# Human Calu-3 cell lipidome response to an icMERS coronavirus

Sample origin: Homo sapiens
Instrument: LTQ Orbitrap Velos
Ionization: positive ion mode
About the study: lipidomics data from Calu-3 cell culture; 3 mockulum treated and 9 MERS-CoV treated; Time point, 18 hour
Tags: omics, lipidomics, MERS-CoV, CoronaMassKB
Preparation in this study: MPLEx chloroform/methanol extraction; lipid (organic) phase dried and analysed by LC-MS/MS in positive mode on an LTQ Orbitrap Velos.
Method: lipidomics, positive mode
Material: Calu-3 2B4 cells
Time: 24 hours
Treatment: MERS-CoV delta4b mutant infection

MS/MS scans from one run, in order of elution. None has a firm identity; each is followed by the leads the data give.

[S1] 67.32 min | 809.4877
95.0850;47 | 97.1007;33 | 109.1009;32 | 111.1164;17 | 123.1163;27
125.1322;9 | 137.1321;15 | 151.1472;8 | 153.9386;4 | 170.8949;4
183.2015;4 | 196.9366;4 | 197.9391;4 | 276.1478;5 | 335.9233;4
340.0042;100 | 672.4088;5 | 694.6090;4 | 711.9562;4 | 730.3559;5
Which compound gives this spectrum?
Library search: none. No confident formula. By mass alone: 151.1472 C11H19+, 137.1321 C10H17+, 125.1322 C9H17+, 123.1163 C9H15+, 111.1164 C8H15+, 109.1009 C8H13+, 97.1007 C7H13+, 95.0850 C7H11+.

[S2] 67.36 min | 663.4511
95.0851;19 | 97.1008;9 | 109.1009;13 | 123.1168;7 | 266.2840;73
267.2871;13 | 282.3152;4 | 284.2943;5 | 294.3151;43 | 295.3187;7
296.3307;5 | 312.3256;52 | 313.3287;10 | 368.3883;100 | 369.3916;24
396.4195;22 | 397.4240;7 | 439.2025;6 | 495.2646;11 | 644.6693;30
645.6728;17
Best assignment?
Ion formula C42H64O4P+; adduct and structure open. This scan alone may not settle the call.

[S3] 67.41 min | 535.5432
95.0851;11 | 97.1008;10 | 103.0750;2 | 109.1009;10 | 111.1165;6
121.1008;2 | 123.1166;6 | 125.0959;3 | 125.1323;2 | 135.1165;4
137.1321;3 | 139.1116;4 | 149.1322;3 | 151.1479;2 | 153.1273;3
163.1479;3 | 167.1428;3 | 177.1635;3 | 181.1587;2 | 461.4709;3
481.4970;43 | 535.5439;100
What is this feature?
Likely inorganic or metal-containing ion. This scan alone may not settle the call.

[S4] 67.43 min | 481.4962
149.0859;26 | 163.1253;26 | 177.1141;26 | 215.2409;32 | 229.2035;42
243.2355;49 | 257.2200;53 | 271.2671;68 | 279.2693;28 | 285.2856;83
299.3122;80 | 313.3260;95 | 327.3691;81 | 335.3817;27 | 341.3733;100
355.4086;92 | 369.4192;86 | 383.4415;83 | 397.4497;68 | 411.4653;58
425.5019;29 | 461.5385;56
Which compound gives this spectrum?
Ion formula probably C32H65O2+. This scan alone may not settle the call. Much of the strong signal is not assigned to this ion.

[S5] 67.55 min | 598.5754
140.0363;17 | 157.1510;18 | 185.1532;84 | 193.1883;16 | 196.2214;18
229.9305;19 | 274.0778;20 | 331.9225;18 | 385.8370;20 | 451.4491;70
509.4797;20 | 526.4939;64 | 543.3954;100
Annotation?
Ion formula probably C37H76NO4+. This scan alone may not settle the call.

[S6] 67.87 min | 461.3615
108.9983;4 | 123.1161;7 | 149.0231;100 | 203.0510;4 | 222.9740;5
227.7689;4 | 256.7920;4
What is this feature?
Ion formula probably C29H49O4+.
Annotated peaks: 149.0231 C8H5O3+; 123.1161 C9H15+
Candidates for C29H48O4 [M+H]+, with the chance of each: 1-O-decyl 2-O-undecyl benzene-1,2-dicarboxylate, CCCCCCCCCCCOC(=O)c1ccccc1C(=O)OCCCCCCCCCC 19%; 1-O-decyl 2-O-(9-methyldecyl) benzene-1,2-dicarboxylate, CCCCCCCCCCOC(=O)c1ccccc1C(=O)OCCCCCCCCC(C)C 10%; 2-O-(8-methylnonyl) 1-O-undecyl benzene-1,2-dicarboxylate, CCCCCCCCCCCOC(=O)c1ccccc1C(=O)OCCCCCCCC(C)C 6%; not listed 65%

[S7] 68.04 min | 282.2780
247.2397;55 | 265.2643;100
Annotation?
Ion formula probably C18H36NO+. Much of the strong signal is not assigned to this ion.

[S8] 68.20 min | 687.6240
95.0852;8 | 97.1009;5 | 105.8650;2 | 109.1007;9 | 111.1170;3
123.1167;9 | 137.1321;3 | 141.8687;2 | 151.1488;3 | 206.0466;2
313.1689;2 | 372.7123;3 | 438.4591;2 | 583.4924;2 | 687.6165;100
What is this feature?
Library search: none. Formula candidates: C40H83N2O6+, score 0.28. By mass alone: 137.1321 C10H17+, 123.1167 C9H15+, 111.1170 C8H15+, 109.1007 C8H13+, 97.1009 C7H13+, 95.0852 C7H11+.

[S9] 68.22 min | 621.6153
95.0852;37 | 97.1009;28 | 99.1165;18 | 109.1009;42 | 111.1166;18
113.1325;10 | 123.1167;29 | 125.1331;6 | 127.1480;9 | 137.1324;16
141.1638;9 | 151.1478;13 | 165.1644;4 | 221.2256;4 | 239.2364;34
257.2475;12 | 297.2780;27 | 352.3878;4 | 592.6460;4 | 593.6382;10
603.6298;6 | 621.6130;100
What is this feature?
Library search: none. Formula candidates: C41H81O3+, score 0.76. The first would be C41H80O3 as [M+H]+. Under C41H81O3+: fragments: 297.2780 C19H37O2+, 257.2475 C16H33O2+, 239.2364 C16H31O+, 221.2256 C16H29+, 165.1644 C12H21+, 151.1478 C11H19+, 141.1638 C10H21+, 137.1324 C10H17+, 127.1480 C9H19+, 125.1331 C9H17+, 123.1167 C9H15+, 113.1325 C8H17+, 111.1166 C8H15+, 109.1009 C8H13+, 99.1165 C7H15+, 97.1009 C7H13+, 95.0852 C7H11+.

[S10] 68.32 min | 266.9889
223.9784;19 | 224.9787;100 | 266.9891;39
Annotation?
Likely inorganic or metal-containing ion.

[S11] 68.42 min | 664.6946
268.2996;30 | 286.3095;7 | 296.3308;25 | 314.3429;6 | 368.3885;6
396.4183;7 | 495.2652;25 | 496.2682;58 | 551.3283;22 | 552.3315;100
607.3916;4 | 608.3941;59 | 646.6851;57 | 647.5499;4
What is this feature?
Ion C44H90NO2+, likely [M+H]+ of C44H89NO2; structure open. Much of the strong signal is not assigned to this ion.

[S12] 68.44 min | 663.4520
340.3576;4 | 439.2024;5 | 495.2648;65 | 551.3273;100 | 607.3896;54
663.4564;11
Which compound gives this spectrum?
[M+H]+ of C42H63O4P; probably Tris(2,4-di-tert-butylphenyl)phosphate, CC(C)(C)c1ccc(OP(=O)(Oc2ccc(C(C)(C)C)cc2C(C)(C)C)Oc2ccc(C(C)(C)C)cc2C(C)(C)C)c(C(C)(C)C)c1 or a near isomer. Class: Organic phosphoric acids and derivatives.
Annotated peaks: 663.4564 C42H64O4P+ precursor; 607.3896 C38H56O4P+; 551.3273 C34H48O4P+; 495.2648 C30H40O4P+; 439.2024 C26H32O4P+
Candidates for C42H63O4P [M+H]+, with the chance of each: Tris(2,4-di-tert-butylphenyl)phosphate, CC(C)(C)c1ccc(OP(=O)(Oc2ccc(C(C)(C)C)cc2C(C)(C)C)Oc2ccc(C(C)(C)C)cc2C(C)(C)C)c(C(C)(C)C)c1 40%; tris(3,5-ditert-butylphenyl) phosphate, CC(C)(C)c1cc(OP(=O)(Oc2cc(C(C)(C)C)cc(C(C)(C)C)c2)Oc2cc(C(C)(C)C)cc(C(C)(C)C)c2)cc(C(C)(C)C)c1 4%; not listed 56%

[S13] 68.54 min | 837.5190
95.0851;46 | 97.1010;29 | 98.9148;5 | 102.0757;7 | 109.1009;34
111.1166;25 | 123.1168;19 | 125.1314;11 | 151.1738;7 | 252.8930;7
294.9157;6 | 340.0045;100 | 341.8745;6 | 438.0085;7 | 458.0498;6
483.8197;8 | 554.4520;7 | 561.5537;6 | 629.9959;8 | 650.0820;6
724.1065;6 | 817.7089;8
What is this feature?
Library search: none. No confident formula. By mass alone: 123.1168 C9H15+, 111.1166 C8H15+, 109.1009 C8H13+, 97.1010 C7H13+, 95.0851 C7H11+.

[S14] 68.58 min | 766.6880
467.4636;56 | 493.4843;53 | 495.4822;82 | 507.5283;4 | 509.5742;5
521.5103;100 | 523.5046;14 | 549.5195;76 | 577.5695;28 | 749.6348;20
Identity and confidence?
Ion formula C47H92NO6+; adduct and structure open. This scan alone may not settle the call.

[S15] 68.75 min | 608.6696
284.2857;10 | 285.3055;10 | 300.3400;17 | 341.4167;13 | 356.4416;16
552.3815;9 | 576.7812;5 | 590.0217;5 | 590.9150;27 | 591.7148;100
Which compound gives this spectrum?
Ion formula probably C41H86NO+. This scan alone may not settle the call.

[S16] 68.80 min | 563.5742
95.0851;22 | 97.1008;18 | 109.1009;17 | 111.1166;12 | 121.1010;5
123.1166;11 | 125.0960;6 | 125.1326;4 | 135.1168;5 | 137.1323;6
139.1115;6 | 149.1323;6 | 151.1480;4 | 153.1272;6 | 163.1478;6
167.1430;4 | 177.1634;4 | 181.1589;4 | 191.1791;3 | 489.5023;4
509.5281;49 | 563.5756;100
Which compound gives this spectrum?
Ion formula probably C38H75O2+. This scan alone may not settle the call.
Annotated peaks: 563.5756 C38H75O2+ precursor; 509.5281 C34H69O2+; 489.5023 C34H65O+; 191.1791 C14H23+; 181.1589 C12H21O+; 177.1634 C13H21+; 167.1430 C11H19O+; 163.1478 C12H19+; 153.1272 C10H17O+; 151.1480 C11H19+; 149.1323 C11H17+; 139.1115 C9H15O+; 137.1323 C10H17+; 135.1168 C10H15+; 125.1326 C9H17+; 125.0960 C8H13O+; 123.1166 C9H15+; 121.1010 C9H13+; 111.1166 C8H15+; 109.1009 C8H13+; 97.1008 C7H13+; 95.0851 C7H11+

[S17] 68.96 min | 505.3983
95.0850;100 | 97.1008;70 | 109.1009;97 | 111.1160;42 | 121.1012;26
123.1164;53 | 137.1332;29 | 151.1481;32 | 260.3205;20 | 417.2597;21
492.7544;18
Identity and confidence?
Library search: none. No confident formula. By mass alone: 151.1481 C11H19+, 123.1164 C9H15+, 121.1012 C9H13+, 111.1160 C8H15+, 109.1009 C8H13+, 97.1008 C7H13+, 95.0850 C7H11+.

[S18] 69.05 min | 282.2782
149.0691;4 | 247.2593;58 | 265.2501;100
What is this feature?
Ion formula C18H36NO+; adduct and structure open. This scan alone may not settle the call.

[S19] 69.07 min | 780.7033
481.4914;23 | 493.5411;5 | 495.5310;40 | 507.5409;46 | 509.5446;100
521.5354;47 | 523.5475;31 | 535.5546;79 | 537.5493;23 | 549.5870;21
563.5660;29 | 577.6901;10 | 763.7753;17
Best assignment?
Ion formula probably C48H94NO6+. This scan alone may not settle the call.

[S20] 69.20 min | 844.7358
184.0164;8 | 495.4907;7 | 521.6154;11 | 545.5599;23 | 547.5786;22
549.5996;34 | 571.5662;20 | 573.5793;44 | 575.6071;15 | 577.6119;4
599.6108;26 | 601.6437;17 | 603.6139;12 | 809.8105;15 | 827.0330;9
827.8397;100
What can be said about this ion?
Ion formula probably C53H98NO6+.

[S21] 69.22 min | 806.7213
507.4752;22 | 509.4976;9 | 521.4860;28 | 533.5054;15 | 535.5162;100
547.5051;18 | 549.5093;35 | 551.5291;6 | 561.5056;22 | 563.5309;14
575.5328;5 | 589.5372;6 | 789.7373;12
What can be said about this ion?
Ion formula C50H96NO6+; adduct and structure open. This scan alone may not settle the call.

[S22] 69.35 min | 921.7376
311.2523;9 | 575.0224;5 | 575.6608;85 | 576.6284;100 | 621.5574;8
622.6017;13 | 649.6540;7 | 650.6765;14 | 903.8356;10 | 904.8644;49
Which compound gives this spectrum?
Ion formula probably C54H102N2O7P+. This ion alone may not settle the call.
